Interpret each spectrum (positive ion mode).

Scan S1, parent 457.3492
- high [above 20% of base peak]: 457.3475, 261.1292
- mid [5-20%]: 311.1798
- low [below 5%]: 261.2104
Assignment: Best ion formula, uncertain: C24H50NaO6+. Retention 7.7 min.
Candidates for C24H50O6 [M+Na]+, with the chance of each: CCCCCCCCCCCCCCOCCOCCOCCOCCOCCO, p=0.37; other, p=0.63

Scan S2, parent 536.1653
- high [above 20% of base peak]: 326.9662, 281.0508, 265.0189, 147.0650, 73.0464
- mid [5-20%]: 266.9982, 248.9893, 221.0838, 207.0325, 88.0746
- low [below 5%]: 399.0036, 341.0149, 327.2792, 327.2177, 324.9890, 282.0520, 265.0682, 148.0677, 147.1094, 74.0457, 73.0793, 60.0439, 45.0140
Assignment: Likely siloxane background ion. Retention 7.8 min.

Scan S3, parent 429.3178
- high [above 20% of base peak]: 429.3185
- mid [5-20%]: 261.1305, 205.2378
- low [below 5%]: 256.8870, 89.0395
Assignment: Best ion formula, uncertain: C22H46NaO6+. Retention 7.8 min.

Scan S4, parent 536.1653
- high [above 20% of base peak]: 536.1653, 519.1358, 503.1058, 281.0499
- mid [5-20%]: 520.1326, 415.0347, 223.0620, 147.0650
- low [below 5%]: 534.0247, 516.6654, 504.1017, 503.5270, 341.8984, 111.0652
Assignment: Likely siloxane background ion. Retention 7.8 min.

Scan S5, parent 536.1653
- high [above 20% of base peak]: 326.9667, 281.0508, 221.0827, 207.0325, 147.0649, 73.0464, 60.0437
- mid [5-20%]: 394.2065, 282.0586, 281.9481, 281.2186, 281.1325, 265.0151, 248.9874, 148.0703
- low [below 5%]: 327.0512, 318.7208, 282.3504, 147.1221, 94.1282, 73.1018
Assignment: Likely siloxane background ion. Retention 7.8 min.

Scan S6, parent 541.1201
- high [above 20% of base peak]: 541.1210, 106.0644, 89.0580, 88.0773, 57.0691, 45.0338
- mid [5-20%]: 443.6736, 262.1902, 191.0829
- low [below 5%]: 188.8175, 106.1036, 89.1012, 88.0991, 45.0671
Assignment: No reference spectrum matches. No formula scored well. Small ions: 106.0644 C7H8N+, 57.0691 C4H9+, 45.0338 C2H5O+. Retention 7.8 min.

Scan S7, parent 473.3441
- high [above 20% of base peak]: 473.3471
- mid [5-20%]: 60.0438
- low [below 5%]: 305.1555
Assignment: Best ion formula, uncertain: C24H50NaO7+. A better scan would help confirm this. Retention 7.9 min.

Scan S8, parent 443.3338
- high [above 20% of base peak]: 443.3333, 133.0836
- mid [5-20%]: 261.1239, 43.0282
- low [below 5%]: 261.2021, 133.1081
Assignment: Best ion formula, uncertain: C23H48NaO6+. A better scan would help confirm this. Retention 8.0 min.

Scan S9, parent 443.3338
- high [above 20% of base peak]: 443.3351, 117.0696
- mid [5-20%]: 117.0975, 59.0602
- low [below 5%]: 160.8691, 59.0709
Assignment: Best ion formula, uncertain: C23H48NaO6+. A better scan would help confirm this. Retention 8.0 min.
Candidates for C23H48O6 [M+Na]+, with the chance of each: 2-[2-[2-[2-(2-tridecoxyethoxy)ethoxy]ethoxy]ethoxy]ethanol, CCCCCCCCCCCCCOCCOCCOCCOCCOCCO, p=0.14; CCCCCCCCC(CCCC)OCCOCCOCCOCCOCCO, p=0.07; CCCCCCCC(CCCCC)OCCOCCOCCOCCOCCO, p=0.05; CC(C)CCCCCCCCCCOCCOCCOCCOCCOCCO, p=0.04; CCCCCCCCCC(CCC)OCCOCCOCCOCCOCCO, p=0.03; other, p=0.67

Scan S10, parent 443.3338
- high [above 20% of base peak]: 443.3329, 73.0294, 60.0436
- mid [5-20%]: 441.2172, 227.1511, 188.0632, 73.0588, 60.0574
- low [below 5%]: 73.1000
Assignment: Best ion formula, uncertain: C23H48NaO6+. A better scan would help confirm this. Retention 8.1 min.

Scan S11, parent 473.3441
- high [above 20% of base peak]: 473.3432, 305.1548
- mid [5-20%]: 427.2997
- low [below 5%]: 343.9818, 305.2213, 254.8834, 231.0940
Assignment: [M+Na]+ of C24H50O7; a weak lead is Hexaethylene glycol monododecyl ether, CCCCCCCCCCCCOCCOCCOCCOCCOCCOCCO or something close to it. Class: Organooxygen compounds. Retention 8.1 min.
Candidates for C24H50O7 [M+Na]+, with the chance of each: Hexaethylene glycol monododecyl ether, CCCCCCCCCCCCOCCOCCOCCOCCOCCOCCO, p=0.65; other, p=0.35

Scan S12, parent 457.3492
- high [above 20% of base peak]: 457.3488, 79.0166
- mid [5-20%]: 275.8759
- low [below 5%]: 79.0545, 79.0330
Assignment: Best ion formula, uncertain: C24H50NaO6+. A better scan would help confirm this. Retention 8.2 min.
Candidates for C24H50O6 [M+Na]+, with the chance of each: CCCCCCCCCCCCCCOCCOCCOCCOCCOCCO, p=0.16; other, p=0.84

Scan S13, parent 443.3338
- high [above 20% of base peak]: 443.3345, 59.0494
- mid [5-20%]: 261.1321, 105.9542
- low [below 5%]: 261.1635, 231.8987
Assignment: Best ion formula, uncertain: C23H48NaO6+. A better scan would help confirm this. Retention 8.3 min.

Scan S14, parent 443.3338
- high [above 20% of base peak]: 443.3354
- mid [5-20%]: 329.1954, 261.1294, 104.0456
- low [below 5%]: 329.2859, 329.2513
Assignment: Best ion formula, uncertain: C23H48NaO6+. A better scan would help confirm this. Retention 8.3 min.
Candidates for C23H48O6 [M+Na]+, with the chance of each: 2-[2-[2-[2-(2-tridecoxyethoxy)ethoxy]ethoxy]ethoxy]ethanol, CCCCCCCCCCCCCOCCOCCOCCOCCOCCO, p=0.20; CC(C)CCCCCCCCCCOCCOCCOCCOCCOCCO, p=0.04; other, p=0.76

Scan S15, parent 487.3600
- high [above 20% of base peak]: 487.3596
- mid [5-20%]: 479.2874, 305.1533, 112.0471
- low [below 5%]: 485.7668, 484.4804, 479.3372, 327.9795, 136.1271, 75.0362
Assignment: Best ion formula, uncertain: C25H52NaO7+. A better scan would help confirm this. Retention 8.3 min.

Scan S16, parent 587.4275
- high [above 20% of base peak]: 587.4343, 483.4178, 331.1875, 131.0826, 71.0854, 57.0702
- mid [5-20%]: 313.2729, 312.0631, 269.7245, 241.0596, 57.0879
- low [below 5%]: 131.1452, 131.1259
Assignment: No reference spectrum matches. Tentative formulas, best first: C34H60NaO6+ (score 0.14, explains 77%). Small ions: 71.0854 C5H11+, 57.0702 C4H9+. Retention 8.4 min.

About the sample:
Source: Thapsia garganica
Preparation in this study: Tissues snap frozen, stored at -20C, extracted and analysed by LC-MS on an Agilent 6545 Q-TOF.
Study: Thapsia Chemical Defense
Repository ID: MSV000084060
